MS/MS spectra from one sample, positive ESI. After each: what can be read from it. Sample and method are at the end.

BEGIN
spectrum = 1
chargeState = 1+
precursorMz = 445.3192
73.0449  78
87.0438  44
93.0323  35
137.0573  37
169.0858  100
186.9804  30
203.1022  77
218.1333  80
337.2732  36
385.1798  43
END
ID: Fragments with one fitting formula: 87.0438 C4H7O2+. No confident formula. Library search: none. RT = 317 s

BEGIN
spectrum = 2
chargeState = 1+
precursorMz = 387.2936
91.0542  100 "C7H7+"
136.1122  2
296.3312  88
330.2453  2
END
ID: Ion formula probably C25H39O3+. This scan alone may not settle the call. RT = 318 s

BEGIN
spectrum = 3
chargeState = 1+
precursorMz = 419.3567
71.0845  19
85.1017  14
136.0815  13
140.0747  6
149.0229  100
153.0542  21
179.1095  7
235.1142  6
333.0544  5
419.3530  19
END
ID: Fragments with one fitting formula: 85.1017 C6H13+, 71.0845 C5H11+. No confident formula. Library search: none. RT = 332 s

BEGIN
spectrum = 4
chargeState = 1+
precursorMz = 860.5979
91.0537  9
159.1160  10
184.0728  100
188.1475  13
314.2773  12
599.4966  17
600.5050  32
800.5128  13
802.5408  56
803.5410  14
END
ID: Fragments with one fitting formula: 159.1160 C12H15+, 91.0537 C7H7+. No confident formula. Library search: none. RT = 334 s

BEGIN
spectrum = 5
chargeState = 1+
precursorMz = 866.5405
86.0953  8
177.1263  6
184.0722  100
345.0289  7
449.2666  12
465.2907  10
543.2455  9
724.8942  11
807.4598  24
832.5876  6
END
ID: Neutral losses: C3H9N to 807.4598. Fragments with one fitting formula: 86.0953 C5H12N+. No confident formula. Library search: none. RT = 335 s

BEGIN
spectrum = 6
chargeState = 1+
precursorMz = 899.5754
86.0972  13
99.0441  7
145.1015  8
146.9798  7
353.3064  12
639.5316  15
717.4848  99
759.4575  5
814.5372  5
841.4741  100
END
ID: Fragments with one fitting formula: 145.1015 C11H13+, 86.0972 C5H12N+. No confident formula. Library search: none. RT = 349 s

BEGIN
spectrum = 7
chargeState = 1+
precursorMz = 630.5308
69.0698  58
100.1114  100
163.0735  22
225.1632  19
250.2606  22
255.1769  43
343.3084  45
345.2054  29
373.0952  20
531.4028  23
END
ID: Fragments with one fitting formula: 100.1114 C6H14N+, 69.0698 C5H9+. No confident formula. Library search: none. RT = 351 s

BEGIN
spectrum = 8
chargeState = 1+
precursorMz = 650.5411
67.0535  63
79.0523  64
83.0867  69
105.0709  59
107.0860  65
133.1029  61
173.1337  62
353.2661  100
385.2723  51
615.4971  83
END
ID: Ion C39H72NO6+, likely [M+NH4]+ of C39H68O6; structure open. RT = 352 s

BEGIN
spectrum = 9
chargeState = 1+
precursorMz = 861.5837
184.0730  100 "C5H15NO4P+"
207.9983  19
489.2397  12 "C27H38O6P+"
651.5350  35
677.5480  27
779.5371  60
801.4814  33
804.5601  34 "C47H81O8P+•"
END
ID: Likely the lipid PC 40:9;O (C48H78NO9P, [M+NH4]+). RT = 358 s

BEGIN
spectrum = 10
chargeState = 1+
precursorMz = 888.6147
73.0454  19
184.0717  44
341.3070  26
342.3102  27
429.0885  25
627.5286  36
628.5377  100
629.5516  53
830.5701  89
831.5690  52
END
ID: No confident formula. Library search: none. RT = 360 s

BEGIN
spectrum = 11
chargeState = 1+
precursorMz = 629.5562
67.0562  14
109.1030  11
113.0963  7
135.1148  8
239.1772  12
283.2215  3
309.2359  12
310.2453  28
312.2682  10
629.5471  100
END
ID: Ion formula probably C41H73O4+. This scan alone may not settle the call. RT = 366 s

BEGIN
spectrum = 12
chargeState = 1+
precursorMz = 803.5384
86.0954  29 "C5H12N+"
184.0745  100 "C12H10NO+"
185.0741  15
296.2697  50
398.1302  12
621.4859  34
745.4764  87 "C41H71NaO8P+ (loss of C2H6N2)"
787.4708  11
END
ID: Ion formula probably C43H77N2NaO8P+. Another ion of the same compound would help confirm this. RT = 375 s

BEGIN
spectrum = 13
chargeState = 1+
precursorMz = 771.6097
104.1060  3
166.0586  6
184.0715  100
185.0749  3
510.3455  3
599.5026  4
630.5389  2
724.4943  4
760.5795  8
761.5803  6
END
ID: Ion formula probably C43H84N2O7P+. This scan alone may not settle the call. RT = 389 s

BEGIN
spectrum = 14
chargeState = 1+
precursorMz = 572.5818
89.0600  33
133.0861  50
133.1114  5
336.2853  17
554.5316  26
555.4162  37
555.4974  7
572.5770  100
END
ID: Fragments with one fitting formula: 133.0861 C6H13O3+, 89.0600 C4H9O2+. No confident formula. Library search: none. RT = 397 s

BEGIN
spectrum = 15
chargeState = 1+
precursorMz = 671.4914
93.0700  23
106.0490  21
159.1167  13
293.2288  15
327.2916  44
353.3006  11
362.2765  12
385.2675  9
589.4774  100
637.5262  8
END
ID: Fragments with one fitting formula: 159.1167 C12H15+, 106.0490 C3H8NO3+, 93.0700 C7H9+. No confident formula. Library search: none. RT = 404 s

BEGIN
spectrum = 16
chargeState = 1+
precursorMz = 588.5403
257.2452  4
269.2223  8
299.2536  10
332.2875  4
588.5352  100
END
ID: Ion formula probably C36H71NNaO3+. Another ion of the same compound would help confirm this. RT = 408 s

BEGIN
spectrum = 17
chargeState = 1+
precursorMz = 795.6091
81.0698  10 "C6H9+"
146.9820  11
184.0717  48 "C9H12O4+•"
614.5767  10
615.5922  17
654.5525  52
655.5654  100
736.5278  10 "C42H75NO7P+ (loss of C3H9N)"
736.5603  30 "C43H79NO6P+ (loss of C2H5NO)"
795.6205  52
END
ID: A weak lead: SM 40:5;O3, C45H83N2O7P, [M+H]+. RT = 410 s

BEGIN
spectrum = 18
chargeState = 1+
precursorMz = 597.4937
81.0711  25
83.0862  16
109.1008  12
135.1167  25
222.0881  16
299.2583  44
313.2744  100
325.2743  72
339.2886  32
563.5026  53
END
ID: Neutral losses: H2S to 563.5026. Fragments with one fitting formula: 135.1167 C10H15+, 109.1008 C8H13+, 83.0862 C6H11+. No confident formula. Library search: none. RT = 414 s

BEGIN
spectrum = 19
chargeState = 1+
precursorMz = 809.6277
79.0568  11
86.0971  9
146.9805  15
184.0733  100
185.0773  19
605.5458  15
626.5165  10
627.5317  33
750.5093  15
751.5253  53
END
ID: Ion formula probably C46H86N2O7P+. This scan alone may not settle the call. RT = 414 s

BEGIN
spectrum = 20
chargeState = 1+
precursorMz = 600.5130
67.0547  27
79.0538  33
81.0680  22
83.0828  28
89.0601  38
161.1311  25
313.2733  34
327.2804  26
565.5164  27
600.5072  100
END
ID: Fragments with one fitting formula: 89.0601 C4H9O2+, 79.0538 C6H7+, 67.0547 C5H7+. No confident formula. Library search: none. RT = 415 s

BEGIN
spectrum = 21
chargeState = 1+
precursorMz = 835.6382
111.0794  4 "C7H11O+"
184.0723  100 "C5H15NO4P+"
185.0769  40
374.1785  5
651.5376  24
652.6069  6
673.5785  4
694.5865  9 "C42H81NO4P+"
776.5942  30 "C46H83NO6P+ (loss of C2H5NO)"
777.5450  9
END
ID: Ion C48H88N2O7P+, likely [M+NH4]+ of C48H84NO7P; structure open. RT = 416 s

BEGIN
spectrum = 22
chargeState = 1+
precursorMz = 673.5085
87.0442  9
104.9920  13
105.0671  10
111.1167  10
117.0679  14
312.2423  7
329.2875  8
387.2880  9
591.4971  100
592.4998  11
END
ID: Fragments with one fitting formula: 111.1167 C8H15+, 87.0442 C4H7O2+. No confident formula. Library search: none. RT = 416 s

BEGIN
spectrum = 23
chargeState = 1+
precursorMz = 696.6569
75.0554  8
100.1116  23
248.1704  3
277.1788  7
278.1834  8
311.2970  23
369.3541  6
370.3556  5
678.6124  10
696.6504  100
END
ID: Ion formula probably C43H86NO5+. This scan alone may not settle the call. RT = 419 s

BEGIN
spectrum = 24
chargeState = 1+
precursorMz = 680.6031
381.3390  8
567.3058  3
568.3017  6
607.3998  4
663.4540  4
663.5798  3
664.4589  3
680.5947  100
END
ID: Ion formula probably C43H79NNaO3+. Another ion of the same compound would help confirm this. RT = 425 s

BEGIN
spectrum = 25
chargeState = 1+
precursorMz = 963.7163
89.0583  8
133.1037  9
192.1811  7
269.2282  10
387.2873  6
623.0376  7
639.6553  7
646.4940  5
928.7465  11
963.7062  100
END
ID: No confident formula. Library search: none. RT = 431 s

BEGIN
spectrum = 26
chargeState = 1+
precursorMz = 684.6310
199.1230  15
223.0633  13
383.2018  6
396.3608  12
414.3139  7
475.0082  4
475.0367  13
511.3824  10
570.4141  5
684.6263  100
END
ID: Ion formula probably C43H83NNaO3+. Another ion of the same compound would help confirm this. RT = 436 s

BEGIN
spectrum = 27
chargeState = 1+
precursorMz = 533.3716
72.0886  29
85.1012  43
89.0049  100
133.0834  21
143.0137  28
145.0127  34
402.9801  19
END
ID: Ion formula probably C26H54NaO9+. Another ion of the same compound would help confirm this. RT = 438 s

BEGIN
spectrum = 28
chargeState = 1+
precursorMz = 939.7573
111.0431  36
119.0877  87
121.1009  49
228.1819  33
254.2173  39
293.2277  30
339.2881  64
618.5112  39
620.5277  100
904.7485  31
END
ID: Fragments with one fitting formula: 121.1009 C9H13+. No confident formula. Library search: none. RT = 438 s

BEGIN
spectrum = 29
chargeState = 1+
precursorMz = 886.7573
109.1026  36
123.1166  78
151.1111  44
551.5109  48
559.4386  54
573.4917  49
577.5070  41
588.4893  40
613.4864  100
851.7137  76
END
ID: Neutral losses: H2O + NH3 to 851.7137. Fragments with one fitting formula: 123.1166 C9H15+. No confident formula. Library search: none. RT = 442 s

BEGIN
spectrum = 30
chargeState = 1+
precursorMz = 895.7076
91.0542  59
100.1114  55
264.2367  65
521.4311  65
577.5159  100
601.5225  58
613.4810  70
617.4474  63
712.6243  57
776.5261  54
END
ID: Fragments with one fitting formula: 100.1114 C6H14N+, 91.0542 C7H7+. No confident formula. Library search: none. RT = 446 s

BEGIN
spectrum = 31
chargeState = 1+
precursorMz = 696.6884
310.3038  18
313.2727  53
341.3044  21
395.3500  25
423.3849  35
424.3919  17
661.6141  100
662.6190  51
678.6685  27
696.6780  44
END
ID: Neutral losses: H2O to 678.6685. No confident formula. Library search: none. RT = 446 s

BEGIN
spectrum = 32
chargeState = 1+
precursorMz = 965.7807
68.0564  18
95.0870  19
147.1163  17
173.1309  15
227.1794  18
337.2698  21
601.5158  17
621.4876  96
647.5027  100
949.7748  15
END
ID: Fragments with one fitting formula: 147.1163 C11H15+. No confident formula. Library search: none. RT = 448 s

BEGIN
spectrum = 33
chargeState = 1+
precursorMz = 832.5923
147.0640  27 "C6H11O4+"
355.0713  6 "C19H16O5P+"
531.4374  27 "C34H59O4+"
536.4834  6 "C37H62NO+"
537.4784  43
565.5135  6
575.4933  10
585.4927  7
815.6997  31
832.5836  100 "precursor"
END
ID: Ion formula probably C48H83NO8P+. RT = 458 s

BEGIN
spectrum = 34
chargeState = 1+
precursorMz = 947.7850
133.1010  18 "C10H13+"
178.1626  19
201.1274  27 "C14H17O+"
225.1635  17 "C17H21+"
227.1806  23 "C17H23+"
263.2429  22
339.2874  35 "C21H39O3+"
349.2542  17 "C25H33O+"
603.5362  100 "C39H71O4+"
649.5114  22 "C38H69N2O6+"
END
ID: Ion formula probably C60H103N2O6+. Another ion of the same compound would help confirm this. RT = 473 s

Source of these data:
Mass spectrometer: 6560 Q-TOF LC/MS
Study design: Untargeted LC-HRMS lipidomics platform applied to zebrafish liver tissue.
Sample metadata: run type: pooled QC
Data set: Lipidomics of zebrafish liver tissues
MassIVE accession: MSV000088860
